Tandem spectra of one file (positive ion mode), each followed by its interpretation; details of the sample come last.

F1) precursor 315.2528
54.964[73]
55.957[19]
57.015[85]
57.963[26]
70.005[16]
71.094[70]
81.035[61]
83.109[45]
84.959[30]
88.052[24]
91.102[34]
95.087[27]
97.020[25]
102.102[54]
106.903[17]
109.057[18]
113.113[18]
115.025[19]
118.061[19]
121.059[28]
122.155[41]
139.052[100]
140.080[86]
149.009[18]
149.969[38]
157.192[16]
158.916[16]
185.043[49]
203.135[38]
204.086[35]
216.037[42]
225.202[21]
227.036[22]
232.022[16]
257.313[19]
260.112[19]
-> No formula scored well. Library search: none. Retention time: 3095 s.

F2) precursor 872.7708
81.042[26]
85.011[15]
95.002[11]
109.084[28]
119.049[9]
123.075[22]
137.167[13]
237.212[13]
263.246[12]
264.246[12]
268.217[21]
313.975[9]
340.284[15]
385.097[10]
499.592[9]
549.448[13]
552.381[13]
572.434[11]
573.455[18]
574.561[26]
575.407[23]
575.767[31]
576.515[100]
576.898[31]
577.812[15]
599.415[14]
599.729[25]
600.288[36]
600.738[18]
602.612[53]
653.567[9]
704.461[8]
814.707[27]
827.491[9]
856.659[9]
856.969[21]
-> Ion formula probably C55H102NO6+. Retention time: 3096 s.

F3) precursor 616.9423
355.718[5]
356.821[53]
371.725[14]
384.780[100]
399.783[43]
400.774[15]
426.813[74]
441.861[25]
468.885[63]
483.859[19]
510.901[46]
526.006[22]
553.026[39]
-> Reads as inorganic or metal-containing ion. Retention time: 3096 s.

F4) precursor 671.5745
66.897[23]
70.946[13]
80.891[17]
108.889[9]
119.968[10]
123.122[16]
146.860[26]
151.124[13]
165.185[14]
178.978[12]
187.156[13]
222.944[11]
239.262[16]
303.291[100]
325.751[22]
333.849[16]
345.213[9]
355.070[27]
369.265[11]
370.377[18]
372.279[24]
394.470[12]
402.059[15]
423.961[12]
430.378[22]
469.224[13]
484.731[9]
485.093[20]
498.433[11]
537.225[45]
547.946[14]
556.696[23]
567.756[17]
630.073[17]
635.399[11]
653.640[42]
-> Ion formula probably C45H76NaO2+. This ion alone may not settle the call. Retention time: 3095 s.

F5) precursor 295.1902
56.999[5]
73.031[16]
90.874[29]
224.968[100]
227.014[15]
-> Reads as siloxane background ion. A better scan would help confirm this. Retention time: 3096 s.

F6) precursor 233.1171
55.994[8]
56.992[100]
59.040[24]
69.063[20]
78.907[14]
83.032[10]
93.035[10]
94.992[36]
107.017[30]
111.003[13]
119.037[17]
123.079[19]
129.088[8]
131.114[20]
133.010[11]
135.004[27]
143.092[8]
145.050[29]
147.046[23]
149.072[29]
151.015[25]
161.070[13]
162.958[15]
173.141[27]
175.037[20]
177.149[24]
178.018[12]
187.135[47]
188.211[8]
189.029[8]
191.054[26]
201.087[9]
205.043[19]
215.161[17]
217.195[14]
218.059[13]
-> Ion formula probably C14H17O3+. A better scan would help confirm this. Much of the strong signal is not assigned to this ion. Retention time: 3096 s.

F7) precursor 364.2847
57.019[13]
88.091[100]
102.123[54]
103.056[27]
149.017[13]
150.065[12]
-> Ion formula probably C22H38NO3+. A better scan would help confirm this. Much of the strong signal is not assigned to this ion. Retention time: 3095 s.

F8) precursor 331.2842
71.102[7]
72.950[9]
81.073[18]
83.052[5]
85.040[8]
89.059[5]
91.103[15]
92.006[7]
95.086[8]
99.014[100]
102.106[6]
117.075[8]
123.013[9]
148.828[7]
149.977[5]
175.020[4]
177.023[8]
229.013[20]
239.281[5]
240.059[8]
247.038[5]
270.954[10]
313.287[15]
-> Ion formula probably C19H39O4+. Much of the strong signal is not assigned to this ion. Retention time: 3095 s.

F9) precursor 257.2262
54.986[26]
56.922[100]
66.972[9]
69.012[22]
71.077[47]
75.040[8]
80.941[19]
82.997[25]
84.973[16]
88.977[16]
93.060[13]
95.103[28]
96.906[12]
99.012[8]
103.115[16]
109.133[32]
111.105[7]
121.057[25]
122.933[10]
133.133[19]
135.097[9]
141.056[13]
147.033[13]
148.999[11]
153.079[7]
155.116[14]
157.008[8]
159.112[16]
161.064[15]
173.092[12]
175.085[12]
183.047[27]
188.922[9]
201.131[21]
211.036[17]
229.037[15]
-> No formula scored well. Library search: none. Retention time: 3096 s.

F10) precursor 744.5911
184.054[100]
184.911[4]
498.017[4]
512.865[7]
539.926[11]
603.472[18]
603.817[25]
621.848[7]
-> Ion formula probably C42H83NO7P+. Much of the strong signal is not assigned to this ion. Retention time: 3095 s.

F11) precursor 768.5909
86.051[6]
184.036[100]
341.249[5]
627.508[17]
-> Likely the lipid PC O-36:4 (C44H82NO7P, [M+H]+). Retention time: 3095 s.
Fragment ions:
m/z 627.508 C37H72O5P+
m/z 184.036 C4H11NO5P+

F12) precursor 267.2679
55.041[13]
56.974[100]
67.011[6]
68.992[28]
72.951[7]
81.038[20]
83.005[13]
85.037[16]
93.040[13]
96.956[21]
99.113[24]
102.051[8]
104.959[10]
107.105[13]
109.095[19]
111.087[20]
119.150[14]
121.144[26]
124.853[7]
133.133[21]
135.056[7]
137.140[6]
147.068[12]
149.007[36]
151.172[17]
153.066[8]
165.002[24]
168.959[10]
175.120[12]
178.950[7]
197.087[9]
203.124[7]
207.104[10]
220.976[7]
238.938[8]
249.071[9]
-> Ion formula probably C18H35O+. May be an in-source fragment. Much of the strong signal is not assigned to this ion. Retention time: 3096 s.

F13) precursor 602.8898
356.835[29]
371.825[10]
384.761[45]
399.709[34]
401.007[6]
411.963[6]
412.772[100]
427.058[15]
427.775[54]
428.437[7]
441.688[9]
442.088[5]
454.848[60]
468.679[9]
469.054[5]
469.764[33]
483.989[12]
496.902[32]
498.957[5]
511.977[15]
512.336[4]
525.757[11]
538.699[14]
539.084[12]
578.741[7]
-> Reads as inorganic or metal-containing ion. Retention time: 3095 s.

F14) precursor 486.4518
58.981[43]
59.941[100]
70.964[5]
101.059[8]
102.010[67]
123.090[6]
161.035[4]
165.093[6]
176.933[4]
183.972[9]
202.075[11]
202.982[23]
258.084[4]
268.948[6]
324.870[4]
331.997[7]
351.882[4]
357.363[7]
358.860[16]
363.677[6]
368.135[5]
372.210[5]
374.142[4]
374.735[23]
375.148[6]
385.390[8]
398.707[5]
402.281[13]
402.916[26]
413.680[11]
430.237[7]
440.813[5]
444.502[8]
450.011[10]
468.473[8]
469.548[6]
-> Ion formula probably C29H60NO4+. Much of the strong signal is not assigned to this ion. Retention time: 3095 s.

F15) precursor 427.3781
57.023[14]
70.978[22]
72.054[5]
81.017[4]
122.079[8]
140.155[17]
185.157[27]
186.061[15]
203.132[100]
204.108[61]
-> Ion formula C26H51O4+; adduct and structure open. A better scan would help confirm this. Much of the strong signal is not assigned to this ion. Retention time: 3096 s.

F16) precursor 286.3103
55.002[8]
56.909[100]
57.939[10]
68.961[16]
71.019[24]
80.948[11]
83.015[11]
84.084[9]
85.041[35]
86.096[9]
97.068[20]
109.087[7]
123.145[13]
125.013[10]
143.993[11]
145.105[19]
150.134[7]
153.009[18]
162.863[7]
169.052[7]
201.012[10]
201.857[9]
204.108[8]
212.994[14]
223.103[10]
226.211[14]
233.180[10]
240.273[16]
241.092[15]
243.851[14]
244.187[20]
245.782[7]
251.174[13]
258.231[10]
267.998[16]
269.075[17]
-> No formula scored well. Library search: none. Retention time: 3095 s.

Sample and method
Organism or sample type: Homo sapiens
MS platform: Orbitrap Eclipse
Run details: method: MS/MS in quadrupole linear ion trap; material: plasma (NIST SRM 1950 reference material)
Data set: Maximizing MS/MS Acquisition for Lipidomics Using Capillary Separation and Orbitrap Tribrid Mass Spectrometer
